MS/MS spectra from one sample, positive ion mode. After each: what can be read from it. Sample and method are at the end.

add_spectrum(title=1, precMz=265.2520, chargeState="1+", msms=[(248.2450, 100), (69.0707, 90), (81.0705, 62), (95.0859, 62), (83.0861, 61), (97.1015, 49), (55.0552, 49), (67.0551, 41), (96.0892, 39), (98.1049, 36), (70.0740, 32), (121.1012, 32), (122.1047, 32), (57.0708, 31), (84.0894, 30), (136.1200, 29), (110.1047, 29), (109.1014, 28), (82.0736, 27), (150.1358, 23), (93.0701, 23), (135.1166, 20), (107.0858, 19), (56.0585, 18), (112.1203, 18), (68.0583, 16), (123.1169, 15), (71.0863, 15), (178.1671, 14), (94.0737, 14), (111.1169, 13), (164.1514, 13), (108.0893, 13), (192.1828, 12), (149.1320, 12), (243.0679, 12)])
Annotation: Ion formula C18H33O+; adduct and structure open. Likely class: Fatty Acyls. A better scan would help confirm this. Estimated probability 0.98. Retention 2172 s.
Peak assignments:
- 149.1320: C11H17+ (loss of C7H16O)
- 135.1166: C10H15+ (loss of C8H18O)
- 123.1169: C9H15+ (loss of C9H18O)
- 121.1012: C9H13+ (loss of C9H20O)
- 111.1169: C8H15+ (loss of C10H18O)
- 109.1014: C8H13+ (loss of C10H20O)
- 107.0858: C8H11+ (loss of C10H22O)
- 97.1015: C7H13+ (loss of C11H20O)
- 95.0859: C7H11+ (loss of C11H22O)
- 93.0701: C7H9+ (loss of C11H24O)
- 83.0861: C6H11+ (loss of C12H22O)
- 81.0705: C6H9+ (loss of C12H24O)
- 71.0863: C5H11+ (loss of C13H22O)
- 69.0707: C5H9+ (loss of C13H24O)
- 67.0551: C5H7+ (loss of C13H26O)
- 57.0708: C4H9+
- 55.0552: C4H7+

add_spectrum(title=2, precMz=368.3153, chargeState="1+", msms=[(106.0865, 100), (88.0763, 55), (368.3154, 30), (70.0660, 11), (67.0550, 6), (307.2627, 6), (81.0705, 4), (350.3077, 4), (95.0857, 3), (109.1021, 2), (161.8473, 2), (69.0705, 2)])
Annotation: Tentatively the lipid FA 18:2 amide of diethanolamine (C22H41NO3, [M+H]+). Estimated probability 0.70. Retention 2172 s.
Peak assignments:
- 368.3154: C22H42NO3+ precursor
- 106.0865: C4H12NO2+
- 88.0763: C4H10NO+
- 81.0705: C6H9+
- 70.0660: C4H8N+
- 67.0550: C5H7+

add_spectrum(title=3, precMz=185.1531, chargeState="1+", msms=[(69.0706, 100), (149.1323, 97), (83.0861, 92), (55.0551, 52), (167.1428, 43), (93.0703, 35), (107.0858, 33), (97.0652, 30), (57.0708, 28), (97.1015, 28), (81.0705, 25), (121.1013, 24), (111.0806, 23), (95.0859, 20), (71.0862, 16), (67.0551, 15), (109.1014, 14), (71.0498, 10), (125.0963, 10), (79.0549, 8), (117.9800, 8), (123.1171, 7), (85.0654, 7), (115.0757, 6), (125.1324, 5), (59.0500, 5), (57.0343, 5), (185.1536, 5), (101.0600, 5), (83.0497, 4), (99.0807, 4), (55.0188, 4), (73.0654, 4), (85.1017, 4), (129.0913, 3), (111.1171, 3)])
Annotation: Likely delta-Undecalactone, CCCCCCC1CCCC(=O)O1 or a close isomer (C11H20O2, [M+H]+). Estimated probability 0.80. Retention 2176 s.
Structure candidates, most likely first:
- delta-Undecalactone, CCCCCCC1CCCC(=O)O1 as [M+H]+, p=31%
- 11-hydroxyundecanoic acid, O=C(O)CCCCCCCCCCO as [M+H-H2O]+, p=6%
- CCCCCCC1(C)CCC(=O)O1 as [M+H]+, p=4%
- other, p=59%
Peak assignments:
- 185.1536: C11H21O2+ precursor
- 167.1428: C11H19O+ (loss of H2O)
- 149.1323: C11H17+ (loss of 2 H2O)
- 125.1324: C9H17+ (loss of C2H4O2)
- 125.0963: C8H13O+ (loss of C3H8O)
- 123.1171: C9H15+ (loss of C2H6O2)
- 121.1013: C9H13+ (loss of C2H8O2)
- 115.0757: C6H11O2+ (loss of C5H10)
- 111.0806: C7H11O+ (loss of C4H10O)
- 109.1014: C8H13+ (loss of C3H8O2)
- 107.0858: C8H11+ (loss of C3H10O2)
- 101.0600: C5H9O2+ (loss of C6H12)
- 99.0807: C6H11O+ (loss of C5H10O)
- 97.1015: C7H13+ (loss of C4H8O2)
- 97.0652: C6H9O+ (loss of C5H12O)
- 95.0859: C7H11+ (loss of C4H10O2)
- 93.0703: C7H9+ (loss of C4H12O2)
- 85.0654: C5H9O+ (loss of C6H12O)
- 83.0861: C6H11+ (loss of C5H10O2)
- 83.0497: C5H7O+ (loss of C6H14O)
- 81.0705: C6H9+ (loss of C5H12O2)
- 79.0549: C6H7+ (loss of C5H14O2)
- 73.0654: C4H9O+ (loss of C7H12O)
- 71.0862: C5H11+ (loss of C6H10O2)
- 71.0498: C4H7O+ (loss of C7H14O)
- 69.0706: C5H9+ (loss of C6H12O2)
- 67.0551: C5H7+ (loss of C6H14O2)
- 59.0500: C3H7O+ (loss of C8H14O)
- 57.0708: C4H9+ (loss of C7H12O2)
- 57.0343: C3H5O+ (loss of C8H16O)
- 55.0551: C4H7+ (loss of C7H14O2)
- 55.0188: C3H3O+ (loss of C8H18O)

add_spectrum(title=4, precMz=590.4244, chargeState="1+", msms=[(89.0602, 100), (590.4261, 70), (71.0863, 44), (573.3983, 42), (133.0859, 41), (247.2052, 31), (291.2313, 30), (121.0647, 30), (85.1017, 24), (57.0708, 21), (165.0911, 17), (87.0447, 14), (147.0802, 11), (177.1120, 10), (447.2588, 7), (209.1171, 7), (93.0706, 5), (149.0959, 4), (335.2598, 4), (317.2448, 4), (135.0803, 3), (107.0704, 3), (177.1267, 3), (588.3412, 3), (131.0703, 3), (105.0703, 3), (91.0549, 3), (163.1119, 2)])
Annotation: Tentatively CCCCCCCCCc1ccc(OCCOCCOCCOCCOCCOCCOCCOCCO)cc1 or a related isomer (C31H56O9, [M+NH4]+). Likely class: Phenol ethers. Estimated probability 0.53. Retention 2178 s.
Structure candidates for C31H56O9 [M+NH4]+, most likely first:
- CCCCCCCCCc1ccc(OCCOCCOCCOCCOCCOCCOCCOCCO)cc1, p=42%
- CCCCCCC(C)(C)c1ccc(OCCOCCOCCOCCOCCOCCOCCOCCO)cc1, p=7%
- CCC(C)CCC(CC)c1ccc(OCCOCCOCCOCCOCCOCCOCCOCCO)cc1, p=3%
- other, p=48%
Peak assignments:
- 590.4261: C31H60NO9+ precursor
- 447.2588: C22H39O9+ (loss of C9H21N)
- 209.1171: C12H17O3+
- 165.0911: C10H13O2+
- 149.0959: C10H13O+
- 147.0802: C10H11O+
- 121.0647: C8H9O+
- 93.0706: C7H9+
- 87.0447: C4H7O2+
- 85.1017: C6H13+
- 71.0863: C5H11+
- 57.0708: C4H9+

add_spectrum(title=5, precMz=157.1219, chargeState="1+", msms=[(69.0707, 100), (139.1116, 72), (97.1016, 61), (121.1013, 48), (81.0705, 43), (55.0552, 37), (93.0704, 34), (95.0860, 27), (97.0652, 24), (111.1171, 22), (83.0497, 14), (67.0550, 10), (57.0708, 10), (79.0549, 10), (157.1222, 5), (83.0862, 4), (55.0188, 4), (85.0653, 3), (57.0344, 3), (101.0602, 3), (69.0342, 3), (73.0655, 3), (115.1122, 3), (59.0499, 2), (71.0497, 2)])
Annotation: Tentatively Delta-nonalactone, CCCCC1CCCC(=O)O1 or a related isomer (C9H16O2, [M+H]+). Likely class: Lactones. Estimated probability 0.50. Retention 2178 s.
Structure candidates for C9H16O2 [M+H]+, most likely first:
- Delta-nonalactone, CCCCC1CCCC(=O)O1, p=16%
- -Nonanolactone, CCCCCC1CCC(=O)O1, p=14%
- 3-Methyl-4-octanolide, CCCCC1OC(=O)CC1C, p=5%
- 4-Hydroxynonenal, CCCCCC(O)C=CC=O, p=3%
- other, p=62%
Peak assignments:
- 157.1222: C9H17O2+ precursor
- 139.1116: C9H15O+ (loss of H2O)
- 121.1013: C9H13+ (loss of 2 H2O)
- 111.1171: C8H15+ (loss of CH2O2)
- 97.1016: C7H13+ (loss of C2H4O2)
- 97.0652: C6H9O+ (loss of C3H8O)
- 95.0860: C7H11+ (loss of C2H6O2)
- 93.0704: C7H9+ (loss of C2H8O2)
- 83.0862: C6H11+ (loss of C3H6O2)
- 83.0497: C5H7O+ (loss of C4H10O)
- 81.0705: C6H9+ (loss of C3H8O2)
- 79.0549: C6H7+ (loss of C3H10O2)
- 69.0707: C5H9+ (loss of C4H8O2)
- 67.0550: C5H7+ (loss of C4H10O2)
- 57.0708: C4H9+ (loss of C5H8O2)
- 55.0552: C4H7+ (loss of C5H10O2)

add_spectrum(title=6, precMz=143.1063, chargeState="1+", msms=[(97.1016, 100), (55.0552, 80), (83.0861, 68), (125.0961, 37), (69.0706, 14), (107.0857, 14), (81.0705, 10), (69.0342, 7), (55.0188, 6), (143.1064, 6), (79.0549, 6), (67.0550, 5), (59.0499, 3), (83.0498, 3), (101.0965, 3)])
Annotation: Tentatively gamma-Octanolactone, CCCCC1CCC(=O)O1 or a related isomer (C8H14O2, [M+H]+). Likely class: Lactones. Estimated probability 0.67. Retention 2178 s.
Structure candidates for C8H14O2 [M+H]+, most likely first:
- gamma-Octanolactone, CCCCC1CCC(=O)O1, p=49%
- CCCC1CCCC(=O)O1, p=17%
- other, p=34%
Peak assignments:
- 143.1064: C8H15O2+ precursor
- 125.0961: C8H13O+ (loss of H2O)
- 107.0857: C8H11+ (loss of 2 H2O)
- 97.1016: C7H13+ (loss of CH2O2)
- 83.0861: C6H11+ (loss of C2H4O2)
- 81.0705: C6H9+ (loss of C2H6O2)
- 79.0549: C6H7+ (loss of C2H8O2)
- 69.0706: C5H9+ (loss of C3H6O2)
- 69.0342: C4H5O+ (loss of C4H10O)
- 67.0550: C5H7+ (loss of C3H8O2)
- 55.0552: C4H7+ (loss of C4H8O2)
- 55.0188: C3H3O+ (loss of C5H12O)

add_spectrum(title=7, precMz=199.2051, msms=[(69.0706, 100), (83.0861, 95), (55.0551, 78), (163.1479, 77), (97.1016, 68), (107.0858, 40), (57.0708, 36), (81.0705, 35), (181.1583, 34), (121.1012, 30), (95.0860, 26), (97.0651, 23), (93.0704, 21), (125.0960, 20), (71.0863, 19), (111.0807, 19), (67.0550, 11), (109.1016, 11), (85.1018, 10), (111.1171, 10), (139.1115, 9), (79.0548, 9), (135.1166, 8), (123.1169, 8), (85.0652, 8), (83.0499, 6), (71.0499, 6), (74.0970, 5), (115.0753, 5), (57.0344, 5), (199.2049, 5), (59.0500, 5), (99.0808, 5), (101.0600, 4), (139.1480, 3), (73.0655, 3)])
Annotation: Ion C13H27O+, likely [M+H]+ of C13H26O; structure open. Estimated probability 0.83. Retention 2179 s.
Peak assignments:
- 199.2049: C13H27O+ precursor
- 111.1171: C8H15+ (loss of C5H12O)
- 109.1016: C8H13+ (loss of C5H14O)
- 99.0808: C6H11O+ (loss of C7H16)
- 97.1016: C7H13+ (loss of C6H14O)
- 95.0860: C7H11+ (loss of C6H16O)
- 85.1018: C6H13+ (loss of C7H14O)
- 85.0652: C5H9O+ (loss of C8H18)
- 83.0861: C6H11+ (loss of C7H16O)
- 81.0705: C6H9+ (loss of C7H18O)
- 71.0863: C5H11+ (loss of C8H16O)
- 71.0499: C4H7O+ (loss of C9H20)
- 69.0706: C5H9+ (loss of C8H18O)
- 67.0550: C5H7+ (loss of C8H20O)
- 59.0500: C3H7O+ (loss of C10H20)
- 57.0708: C4H9+ (loss of C9H18O)
- 57.0344: C3H5O+ (loss of C10H22)
- 55.0551: C4H7+ (loss of C9H20O)

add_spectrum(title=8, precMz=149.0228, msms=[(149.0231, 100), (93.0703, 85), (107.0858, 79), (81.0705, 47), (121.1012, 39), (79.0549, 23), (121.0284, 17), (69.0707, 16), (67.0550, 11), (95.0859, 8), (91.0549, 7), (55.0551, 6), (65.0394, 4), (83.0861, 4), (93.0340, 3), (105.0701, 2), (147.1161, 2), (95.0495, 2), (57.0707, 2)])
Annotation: Ion formula probably C8H5O3+. This spectrum alone may not be enough to confirm it. Retention 2180 s.

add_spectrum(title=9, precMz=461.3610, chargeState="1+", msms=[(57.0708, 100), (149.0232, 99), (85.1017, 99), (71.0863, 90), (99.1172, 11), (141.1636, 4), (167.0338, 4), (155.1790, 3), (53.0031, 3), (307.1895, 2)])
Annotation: Tentatively CC(C)CCCCCCCCOC(=O)c1ccccc1C(=O)OCCCCCCCC(C)C or a related isomer (C29H48O4, [M+H]+). Likely class: Benzene and substituted derivatives. Estimated probability 0.51. Retention 2180 s.
Structure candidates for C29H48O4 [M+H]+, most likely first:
- CC(C)CCCCCCCCOC(=O)c1ccccc1C(=O)OCCCCCCCC(C)C, p=16%
- 1-O-decyl 2-O-undecyl benzene-1,2-dicarboxylate, CCCCCCCCCCCOC(=O)c1ccccc1C(=O)OCCCCCCCCCC, p=8%
- CC(C)CCCCCCCCCCOC(=O)c1ccccc1C(=O)OCCCCCC(C)C, p=5%
- 1-O-decyl 2-O-(9-methyldecyl) benzene-1,2-dicarboxylate, CCCCCCCCCCOC(=O)c1ccccc1C(=O)OCCCCCCCCC(C)C, p=4%
- 2-O-(8-methylnonyl) 1-O-undecyl benzene-1,2-dicarboxylate, CCCCCCCCCCCOC(=O)c1ccccc1C(=O)OCCCCCCCC(C)C, p=3%
- other, p=64%
Peak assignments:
- 167.0338: C8H7O4+
- 149.0232: C8H5O3+
- 141.1636: C10H21+
- 99.1172: C7H15+
- 85.1017: C6H13+
- 71.0863: C5H11+
- 57.0708: C4H9+

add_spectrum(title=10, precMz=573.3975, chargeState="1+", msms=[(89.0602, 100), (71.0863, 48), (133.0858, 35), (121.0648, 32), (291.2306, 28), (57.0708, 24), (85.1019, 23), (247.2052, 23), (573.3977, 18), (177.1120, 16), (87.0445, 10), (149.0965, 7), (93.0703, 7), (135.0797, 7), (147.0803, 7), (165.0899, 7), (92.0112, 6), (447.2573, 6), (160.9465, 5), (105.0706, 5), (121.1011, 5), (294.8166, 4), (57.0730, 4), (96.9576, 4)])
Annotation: Tentatively CCCCCCCCCc1ccc(OCCOCCOCCOCCOCCOCCOCCOCCO)cc1 or a related isomer (C31H56O9, [M+H]+). Likely class: Phenol ethers. Estimated probability 0.53. Retention 2181 s.
Structure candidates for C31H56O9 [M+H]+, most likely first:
- CCCCCCCCCc1ccc(OCCOCCOCCOCCOCCOCCOCCOCCO)cc1, p=36%
- CCCCCCC(C)(C)c1ccc(OCCOCCOCCOCCOCCOCCOCCOCCO)cc1, p=4%
- CCCCC(CCCC)c1ccc(OCCOCCOCCOCCOCCOCCOCCOCCO)cc1, p=3%
- other, p=57%
Peak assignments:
- 573.3977: C31H57O9+ precursor
- 149.0965: C10H13O+
- 147.0803: C10H11O+
- 121.1011: C9H13+
- 121.0648: C8H9O+
- 105.0706: C8H9+
- 93.0703: C7H9+
- 87.0445: C4H7O2+
- 85.1019: C6H13+
- 71.0863: C5H11+
- 57.0708: C4H9+

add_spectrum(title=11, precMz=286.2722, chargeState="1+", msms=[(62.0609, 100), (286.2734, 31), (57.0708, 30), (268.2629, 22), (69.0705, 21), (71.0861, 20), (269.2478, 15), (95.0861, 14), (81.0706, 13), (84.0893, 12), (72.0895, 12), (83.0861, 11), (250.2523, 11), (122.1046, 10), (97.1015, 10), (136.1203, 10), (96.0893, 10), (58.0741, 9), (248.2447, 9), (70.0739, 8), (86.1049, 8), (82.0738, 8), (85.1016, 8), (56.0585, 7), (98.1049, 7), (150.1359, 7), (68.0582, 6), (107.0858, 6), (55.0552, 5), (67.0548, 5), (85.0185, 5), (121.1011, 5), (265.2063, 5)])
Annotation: Tentatively Pentadecanoyl Ethanolamide, CCCCCCCCCCCCCCC(=O)NCCO or a related isomer (C17H35NO2, [M+H]+). Estimated probability 0.54. Retention 2182 s.
Peak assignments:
- 286.2734: C17H36NO2+ precursor
- 269.2478: C17H33O2+ (loss of NH3)
- 121.1011: C9H13+ (loss of C8H23NO2)
- 107.0858: C8H11+ (loss of C9H25NO2)
- 97.1015: C7H13+ (loss of C10H23NO2)
- 95.0861: C7H11+ (loss of C10H25NO2)
- 85.1016: C6H13+
- 83.0861: C6H11+
- 81.0706: C6H9+
- 71.0861: C5H11+
- 69.0705: C5H9+
- 67.0548: C5H7+
- 62.0609: C2H8NO+
- 57.0708: C4H9+
- 55.0552: C4H7+

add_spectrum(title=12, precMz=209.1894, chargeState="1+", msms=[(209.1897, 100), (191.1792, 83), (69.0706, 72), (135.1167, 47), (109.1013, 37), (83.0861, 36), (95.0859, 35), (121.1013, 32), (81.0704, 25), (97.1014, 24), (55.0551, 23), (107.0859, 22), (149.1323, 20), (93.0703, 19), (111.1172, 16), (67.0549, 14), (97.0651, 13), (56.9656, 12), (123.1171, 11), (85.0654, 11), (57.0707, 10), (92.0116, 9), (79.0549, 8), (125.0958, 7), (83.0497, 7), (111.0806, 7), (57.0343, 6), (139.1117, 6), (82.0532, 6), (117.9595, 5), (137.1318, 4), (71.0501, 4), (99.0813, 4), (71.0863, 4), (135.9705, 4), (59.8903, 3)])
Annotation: Ion C14H25O+, likely [M+H-H2O]+ of C14H26O2; structure open. Likely class: Fatty Acyls. Estimated probability 0.89. Retention 2185 s.
Peak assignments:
- 209.1897: C14H25O+ precursor
- 191.1792: C14H23+ (loss of H2O)
- 149.1323: C11H17+ (loss of C3H8O)
- 139.1117: C9H15O+ (loss of C5H10)
- 135.1167: C10H15+ (loss of C4H10O)
- 125.0958: C8H13O+ (loss of C6H12)
- 123.1171: C9H15+ (loss of C5H10O)
- 121.1013: C9H13+ (loss of C5H12O)
- 111.1172: C8H15+ (loss of C6H10O)
- 111.0806: C7H11O+ (loss of C7H14)
- 109.1013: C8H13+ (loss of C6H12O)
- 107.0859: C8H11+ (loss of C6H14O)
- 99.0813: C6H11O+ (loss of C8H14)
- 97.1014: C7H13+ (loss of C7H12O)
- 97.0651: C6H9O+ (loss of C8H16)
- 95.0859: C7H11+ (loss of C7H14O)
- 93.0703: C7H9+ (loss of C7H16O)
- 85.0654: C5H9O+ (loss of C9H16)
- 83.0861: C6H11+ (loss of C8H14O)
- 83.0497: C5H7O+ (loss of C9H18)
- 81.0704: C6H9+ (loss of C8H16O)
- 79.0549: C6H7+ (loss of C8H18O)
- 71.0863: C5H11+ (loss of C9H14O)
- 71.0501: C4H7O+ (loss of C10H18)
- 69.0706: C5H9+ (loss of C9H16O)
- 67.0549: C5H7+ (loss of C9H18O)
- 57.0707: C4H9+ (loss of C10H16O)
- 57.0343: C3H5O+ (loss of C11H20)
- 55.0551: C4H7+ (loss of C10H18O)

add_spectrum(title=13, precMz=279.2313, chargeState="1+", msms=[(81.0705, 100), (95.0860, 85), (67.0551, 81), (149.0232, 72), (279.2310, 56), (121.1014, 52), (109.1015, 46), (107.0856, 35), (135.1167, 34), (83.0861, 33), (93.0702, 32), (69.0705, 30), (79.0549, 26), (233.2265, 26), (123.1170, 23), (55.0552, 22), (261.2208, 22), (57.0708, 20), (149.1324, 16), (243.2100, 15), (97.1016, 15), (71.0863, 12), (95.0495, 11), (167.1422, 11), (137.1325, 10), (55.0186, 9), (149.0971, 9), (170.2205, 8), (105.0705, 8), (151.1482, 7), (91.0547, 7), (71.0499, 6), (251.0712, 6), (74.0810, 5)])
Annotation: Tentatively the lipid FA 18:2;O (C18H32O3, [M+H-H2O]+). Estimated probability 0.54. Retention 2187 s.
Peak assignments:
- 279.2310: C18H31O2+ precursor
- 233.2265: C17H29+ (loss of CH2O2)
- 151.1482: C11H19+ (loss of C7H12O2)
- 149.1324: C11H17+ (loss of C7H14O2)
- 149.0971: C10H13O+ (loss of C8H18O)
- 137.1325: C10H17+ (loss of C8H14O2)
- 135.1167: C10H15+ (loss of C8H16O2)
- 123.1170: C9H15+ (loss of C9H16O2)
- 121.1014: C9H13+ (loss of C9H18O2)
- 109.1015: C8H13+ (loss of C10H18O2)
- 107.0856: C8H11+ (loss of C10H20O2)
- 105.0705: C8H9+ (loss of C10H22O2)
- 97.1016: C7H13+ (loss of C11H18O2)
- 95.0860: C7H11+ (loss of C11H20O2)
- 95.0495: C6H7O+ (loss of C12H24O)
- 93.0702: C7H9+ (loss of C11H22O2)
- 91.0547: C7H7+ (loss of C11H24O2)
- 83.0861: C6H11+ (loss of C12H20O2)
- 81.0705: C6H9+ (loss of C12H22O2)
- 79.0549: C6H7+
- 71.0863: C5H11+
- 71.0499: C4H7O+
- 69.0705: C5H9+
- 67.0551: C5H7+
- 57.0708: C4H9+
- 55.0552: C4H7+
- 55.0186: C3H3O+

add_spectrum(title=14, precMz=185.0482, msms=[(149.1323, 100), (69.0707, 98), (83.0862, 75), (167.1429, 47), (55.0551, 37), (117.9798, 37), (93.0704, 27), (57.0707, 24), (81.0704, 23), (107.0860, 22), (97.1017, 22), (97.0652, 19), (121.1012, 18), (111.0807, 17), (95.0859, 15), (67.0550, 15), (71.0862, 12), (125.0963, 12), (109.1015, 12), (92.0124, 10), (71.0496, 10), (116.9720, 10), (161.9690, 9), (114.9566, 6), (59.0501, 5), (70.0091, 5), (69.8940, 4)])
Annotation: Fragments with one fitting formula: 97.0652 C6H9O+, 93.0704 C7H9+, 81.0704 C6H9+, 71.0496 C4H7O+. Retention 2188 s.

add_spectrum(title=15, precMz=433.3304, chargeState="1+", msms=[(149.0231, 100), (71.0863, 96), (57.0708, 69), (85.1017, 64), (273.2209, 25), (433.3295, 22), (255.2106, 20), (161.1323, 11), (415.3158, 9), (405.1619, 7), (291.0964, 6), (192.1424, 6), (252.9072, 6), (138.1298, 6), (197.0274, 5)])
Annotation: Ion C27H45O4+, likely [M+H]+ of C27H44O4; structure open. Likely class: Benzene and substituted derivatives. Estimated probability 0.90. Retention 2189 s.
Structure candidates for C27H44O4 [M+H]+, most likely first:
- CC(C)CCCCCCCOC(=O)c1ccccc1C(=O)OCCCCCCC(C)C, p=14%
- 2-O-decyl 1-O-nonyl benzene-1,2-dicarboxylate, CCCCCCCCCCOC(=O)c1ccccc1C(=O)OCCCCCCCCC, p=9%
- other, p=77%
Peak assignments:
- 433.3295: C27H45O4+ precursor
- 255.2106: C19H27+ (loss of C8H18O4)
- 161.1323: C12H17+
- 149.0231: C8H5O3+
- 85.1017: C6H13+
- 71.0863: C5H11+
- 57.0708: C4H9+

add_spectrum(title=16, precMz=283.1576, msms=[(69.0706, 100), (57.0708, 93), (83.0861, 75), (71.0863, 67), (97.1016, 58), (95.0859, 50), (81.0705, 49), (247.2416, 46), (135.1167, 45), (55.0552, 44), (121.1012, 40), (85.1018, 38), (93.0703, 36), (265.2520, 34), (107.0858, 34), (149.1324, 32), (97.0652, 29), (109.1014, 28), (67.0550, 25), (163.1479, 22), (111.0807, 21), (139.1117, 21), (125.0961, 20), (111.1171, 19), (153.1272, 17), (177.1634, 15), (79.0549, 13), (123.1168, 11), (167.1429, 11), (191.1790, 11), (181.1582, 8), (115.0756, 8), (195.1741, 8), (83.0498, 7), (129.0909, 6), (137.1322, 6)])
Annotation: Fragments with one fitting formula: 139.1117 C9H15O+, 135.1167 C10H15+, 125.0961 C8H13O+, 123.1168 C9H15+, 121.1012 C9H13+, 111.1171 C8H15+, 111.0807 C7H11O+, 109.1014 C8H13+, 107.0858 C8H11+, 97.1016 C7H13+, 97.0652 C6H9O+, 95.0859 C7H11+, 93.0703 C7H9+, 85.1018 C6H13+, 83.0861 C6H11+, 83.0498 C5H7O+, 81.0705 C6H9+, 79.0549 C6H7+. Retention 2192 s.

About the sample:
Mass spectrometer: Q Exactive
Method: iterative inclusion list acquisition
Material: sewage sludge
Project: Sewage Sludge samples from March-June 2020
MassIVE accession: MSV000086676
